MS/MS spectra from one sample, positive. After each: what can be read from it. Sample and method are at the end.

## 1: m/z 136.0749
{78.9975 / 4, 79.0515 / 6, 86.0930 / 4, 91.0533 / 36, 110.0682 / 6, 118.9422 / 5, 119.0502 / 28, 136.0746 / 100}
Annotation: Composition C8H10NO+; not identified further. This scan alone may not settle the call. Retention time: 33 s.

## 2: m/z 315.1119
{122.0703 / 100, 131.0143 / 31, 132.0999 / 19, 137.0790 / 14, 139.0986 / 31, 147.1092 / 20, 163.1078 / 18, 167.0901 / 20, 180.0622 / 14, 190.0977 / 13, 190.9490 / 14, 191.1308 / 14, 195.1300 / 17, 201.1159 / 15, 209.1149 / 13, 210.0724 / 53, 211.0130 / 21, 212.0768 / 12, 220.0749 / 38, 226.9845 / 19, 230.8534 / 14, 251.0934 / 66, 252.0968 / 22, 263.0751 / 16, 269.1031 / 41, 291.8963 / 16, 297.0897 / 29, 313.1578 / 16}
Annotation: By mass alone: 122.0703 C6H8N3+. Retention time: 40 s.

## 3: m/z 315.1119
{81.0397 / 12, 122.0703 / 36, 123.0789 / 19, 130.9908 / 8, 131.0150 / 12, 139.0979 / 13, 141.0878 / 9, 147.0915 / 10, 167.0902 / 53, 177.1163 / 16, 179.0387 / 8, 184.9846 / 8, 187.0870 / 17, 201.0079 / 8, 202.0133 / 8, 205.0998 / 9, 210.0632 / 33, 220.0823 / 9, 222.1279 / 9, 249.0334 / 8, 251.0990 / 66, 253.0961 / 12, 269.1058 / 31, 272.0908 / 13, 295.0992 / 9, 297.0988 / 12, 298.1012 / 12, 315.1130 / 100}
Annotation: Neutral losses: CH2O2 to 269.1058. By mass alone: 147.0915 C9H11N2+, 122.0703 C6H8N3+. Retention time: 39 s.

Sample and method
Source: Homo sapiens
Instrument: maXis impact HD
Sample metadata: extract: 90% ethanol-water; method: reverse-phase C18 LC-MS, maXis Impact HD qTOF; material: stool (fecal swab)
Project: American Gut Phase 1 - Metabolomics
Keywords: human, stool, fecal, metabolome
MassIVE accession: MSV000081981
